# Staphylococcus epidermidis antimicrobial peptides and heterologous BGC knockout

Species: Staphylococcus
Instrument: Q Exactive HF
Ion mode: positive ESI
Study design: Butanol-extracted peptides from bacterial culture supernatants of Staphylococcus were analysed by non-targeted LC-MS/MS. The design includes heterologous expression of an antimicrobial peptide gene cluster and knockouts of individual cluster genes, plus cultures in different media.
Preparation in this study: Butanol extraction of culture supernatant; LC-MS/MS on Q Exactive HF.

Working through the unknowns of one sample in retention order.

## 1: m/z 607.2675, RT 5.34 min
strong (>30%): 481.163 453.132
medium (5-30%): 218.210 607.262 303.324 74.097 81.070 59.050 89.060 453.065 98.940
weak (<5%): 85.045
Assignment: Fragments with one fitting formula: 89.060 C4H9O2+, 81.070 C6H9+, 74.097 C4H12N+. No formula scored well. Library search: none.

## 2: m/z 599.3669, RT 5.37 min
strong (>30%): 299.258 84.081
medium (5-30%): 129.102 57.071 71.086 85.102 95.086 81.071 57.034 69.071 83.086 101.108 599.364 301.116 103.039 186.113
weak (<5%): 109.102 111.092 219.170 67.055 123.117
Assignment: Fragments with one fitting formula: 129.102 C6H13N2O+, 103.039 C4H7O3+, 101.108 C5H13N2+, 95.086 C7H11+, 85.102 C6H13+, 84.081 C5H10N+, 83.086 C6H11+, 81.071 C6H9+, 71.086 C5H11+, 69.071 C5H9+. No formula scored well. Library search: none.

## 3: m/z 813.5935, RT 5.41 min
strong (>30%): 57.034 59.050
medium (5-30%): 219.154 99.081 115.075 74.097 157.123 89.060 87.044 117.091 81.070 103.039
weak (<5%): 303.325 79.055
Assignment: Tentative composition C42H85O14+. Class: Organooxygen compounds. Estimated probability 0.77.
Structure candidates, most likely first: C=CCOCC(C)OCC(C)OCC(C)OCC(C)OCC(C)OCC(C)O as [2M+H]+ 0.12; CC(O)COC(C)COC(C)COC(C)COC(C)COC(C)COC(C)COC(C)COC(C)COC(C)COC(C)COC(C)COC(C)COC(C)CO as [M+H-H2O]+ 0.11; C=CCOC(C)COC(C)COC(C)COC(C)COC(C)COC(C)COC(C)COC(C)COC(C)COC(C)COC(C)COC(C)COC(C)CO as [M+H]+ (in silico) 0.06; C=CCOCC(C)OCC(C)OCC(C)OCC(C)OCC(C)OCC(C)OCC(C)OCC(C)OCC(C)OCC(C)OCC(C)OCC(C)OCC(C)O as [M+H]+ (in silico) 0.05; not listed 0.66
Annotated peaks: 57.034 C3H5O+; 59.050 C3H7O+; 79.055 C6H7+; 81.070 C6H9+; 87.044 C4H7O2+; 89.060 C4H9O2+; 99.081 C6H11O+; 103.039 C4H7O3+; 115.075 C6H11O2+; 117.091 C6H13O2+; 157.123 C9H17O2+

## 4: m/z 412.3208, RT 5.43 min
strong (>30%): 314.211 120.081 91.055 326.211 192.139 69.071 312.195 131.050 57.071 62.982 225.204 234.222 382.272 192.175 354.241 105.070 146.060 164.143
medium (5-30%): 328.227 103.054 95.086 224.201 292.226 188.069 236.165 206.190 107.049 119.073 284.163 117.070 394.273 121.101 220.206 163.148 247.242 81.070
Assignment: Candidate ion formulas, none certain: C27H42NO2+ 0.69. If C27H42NO2+: fragment formulas: 328.227 C21H30NO2+, 314.211 C20H28NO2+, 247.242 C18H31+, 236.165 C14H22NO2+, 234.222 C16H28N+, 224.201 C14H26NO+, 220.206 C15H26N+, 206.190 C14H24N+, 192.175 C13H22N+, 192.139 C12H18NO+, 164.143 C11H18N+, 163.148 C12H19+, 146.060 C9H8NO+, 131.050 C9H7O+, 121.101 C9H13+, 120.081 C8H10N+, 117.070 C9H9+, 107.049 C7H7O+, 105.070 C8H9+, 103.054 C8H7+, 95.086 C7H11+, 91.055 C7H7+, 81.070 C6H9+, 69.071 C5H9+, 57.071 C4H9+. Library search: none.

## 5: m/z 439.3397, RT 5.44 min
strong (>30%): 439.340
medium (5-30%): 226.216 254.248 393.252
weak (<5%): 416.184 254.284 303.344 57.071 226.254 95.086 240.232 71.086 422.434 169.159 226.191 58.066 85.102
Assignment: Fragments with one fitting formula: 169.159 C11H21O+, 95.086 C7H11+, 71.086 C5H11+. No formula scored well. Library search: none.

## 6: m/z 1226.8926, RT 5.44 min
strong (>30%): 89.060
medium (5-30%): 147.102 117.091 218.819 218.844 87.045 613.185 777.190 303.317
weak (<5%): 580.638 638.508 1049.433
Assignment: Fragments with one fitting formula: 147.102 C7H15O3+, 117.091 C6H13O2+, 89.060 C4H9O2+, 87.045 C4H7O2+. No formula scored well. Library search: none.

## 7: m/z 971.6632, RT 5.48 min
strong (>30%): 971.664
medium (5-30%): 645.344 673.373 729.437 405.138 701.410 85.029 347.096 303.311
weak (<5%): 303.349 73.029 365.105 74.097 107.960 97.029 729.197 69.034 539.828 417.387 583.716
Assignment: Fragments with one fitting formula: 85.029 C4H5O2+, 69.034 C4H5O+. No formula scored well. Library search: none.

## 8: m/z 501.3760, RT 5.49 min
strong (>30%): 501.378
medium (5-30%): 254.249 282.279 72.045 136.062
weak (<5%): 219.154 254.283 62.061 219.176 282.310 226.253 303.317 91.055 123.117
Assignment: Tentative composition C26H54NaO7+. This ion alone may not settle the call.

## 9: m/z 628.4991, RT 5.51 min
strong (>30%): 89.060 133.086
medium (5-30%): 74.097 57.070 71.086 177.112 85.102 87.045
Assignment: [M+NH4]+ of C32H66O10; a weak lead is CCCCCCCCCCCCCCOCCOCCOCCOCCOCCOCCOCCOCCOCCO or something close to it. Class: Organooxygen compounds. Estimated probability 0.52.
Structure candidates for C32H66O10 [M+NH4]+, most likely first: CCCCCCCCCCCCCCOCCOCCOCCOCCOCCOCCOCCOCCOCCO 0.52; not listed 0.48
Annotated peaks: 57.070 C4H9+; 71.086 C5H11+; 85.102 C6H13+; 87.045 C4H7O2+; 89.060 C4H9O2+; 133.086 C6H13O3+; 177.112 C8H17O4+

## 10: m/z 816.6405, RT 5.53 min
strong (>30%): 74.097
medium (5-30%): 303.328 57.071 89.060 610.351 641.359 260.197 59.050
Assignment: Tentative composition C42H90NO13+. Estimated probability 0.57.
Annotated peaks: 57.071 C4H9+; 59.050 C3H7O+; 89.060 C4H9O2+

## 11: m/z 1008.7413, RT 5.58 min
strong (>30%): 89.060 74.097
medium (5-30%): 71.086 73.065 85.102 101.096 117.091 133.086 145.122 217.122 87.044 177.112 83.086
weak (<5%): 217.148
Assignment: Tentative composition C50H106NO18+. Class: Organooxygen compounds. Estimated probability 0.88.
Annotated peaks: 71.086 C5H11+; 73.065 C4H9O+; 83.086 C6H11+; 85.102 C6H13+; 87.044 C4H7O2+; 89.060 C4H9O2+; 101.096 C6H13O+; 117.091 C6H13O2+; 133.086 C6H13O3+; 145.122 C8H17O2+; 177.112 C8H17O4+; 217.122 C14H17O2+

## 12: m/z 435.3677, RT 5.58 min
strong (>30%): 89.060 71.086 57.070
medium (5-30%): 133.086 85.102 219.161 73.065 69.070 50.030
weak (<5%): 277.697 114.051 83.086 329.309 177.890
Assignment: [M+H]+ of C24H50O6; a weak lead is CCCCCCCCCCCCCCOCCOCCOCCOCCOCCO or something close to it. Class: Organooxygen compounds. Estimated probability 0.51.
Structure candidates for C24H50O6 [M+H]+, most likely first: CCCCCCCCCCCCCCOCCOCCOCCOCCOCCO 0.51; not listed 0.49
Annotated peaks: 57.070 C4H9+; 69.070 C5H9+; 71.086 C5H11+; 73.065 C4H9O+; 83.086 C6H11+; 85.102 C6H13+

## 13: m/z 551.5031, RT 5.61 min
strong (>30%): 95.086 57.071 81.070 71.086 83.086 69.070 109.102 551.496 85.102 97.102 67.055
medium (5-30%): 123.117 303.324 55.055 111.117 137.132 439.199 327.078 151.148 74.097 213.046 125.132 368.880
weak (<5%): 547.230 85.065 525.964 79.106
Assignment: Tentative composition C35H67O4+.
Annotated peaks: 55.055 C4H7+; 57.071 C4H9+; 67.055 C5H7+; 69.070 C5H9+; 71.086 C5H11+; 81.070 C6H9+; 83.086 C6H11+; 85.065 C5H9O+; 85.102 C6H13+; 95.086 C7H11+; 97.102 C7H13+; 109.102 C8H13+; 111.117 C8H15+; 123.117 C9H15+; 125.132 C9H17+; 137.132 C10H17+; 151.148 C11H19+

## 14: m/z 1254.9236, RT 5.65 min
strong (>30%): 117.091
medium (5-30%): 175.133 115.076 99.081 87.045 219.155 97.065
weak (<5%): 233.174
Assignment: Likely CC(O)COC(C)COC(C)COC(C)COC(C)COC(C)COC(C)COC(C)COC(C)COC(C)COC(C)COC(C)COC(C)COC(C)COC(C)COC(C)COC(C)COC(C)COC(C)COC(C)COC(C)CO (C63H128O22, [M+NH4]+). Estimated probability 0.77.
Structure candidates for C63H128O22 [M+NH4]+, most likely first: CC(O)COC(C)COC(C)COC(C)COC(C)COC(C)COC(C)COC(C)COC(C)COC(C)COC(C)COC(C)COC(C)COC(C)COC(C)COC(C)COC(C)COC(C)COC(C)COC(C)COC(C)CO 0.77; not listed 0.23
Annotated peaks: 87.045 C4H7O2+; 97.065 C6H9O+; 99.081 C6H11O+; 115.076 C6H11O2+; 117.091 C6H13O2+; 175.133 C9H19O3+; 233.174 C12H25O4+

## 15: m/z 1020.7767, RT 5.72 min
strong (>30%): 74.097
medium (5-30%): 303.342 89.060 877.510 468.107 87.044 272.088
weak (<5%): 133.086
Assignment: Fragments with one fitting formula: 89.060 C4H9O2+, 87.044 C4H7O2+, 74.097 C4H12N+. No formula scored well. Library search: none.

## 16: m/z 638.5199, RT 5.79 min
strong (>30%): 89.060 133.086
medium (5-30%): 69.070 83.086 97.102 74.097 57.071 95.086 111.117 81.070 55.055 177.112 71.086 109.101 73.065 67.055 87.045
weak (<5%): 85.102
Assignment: [M+NH4]+ of C34H68O9; a weak lead is CCCCCCCCC=CCCCCCCCCOCCOCCOCCOCCOCCOCCOCCOCCO or something close to it. Class: Organooxygen compounds. Estimated probability 0.53.
Structure candidates for C34H68O9 [M+NH4]+, most likely first: CCCCCCCCC=CCCCCCCCCOCCOCCOCCOCCOCCOCCOCCOCCO 0.53; CCCCCCCCC=CCCCCCCCCC(O)COCCOCCOCCOCCOCCOCCOCCO 0.06; not listed 0.41
Annotated peaks: 55.055 C4H7+; 57.071 C4H9+; 67.055 C5H7+; 69.070 C5H9+; 71.086 C5H11+; 73.065 C4H9O+; 81.070 C6H9+; 83.086 C6H11+; 85.102 C6H13+; 87.045 C4H7O2+; 95.086 C7H11+; 97.102 C7H13+; 109.101 C8H13+; 111.117 C8H15+
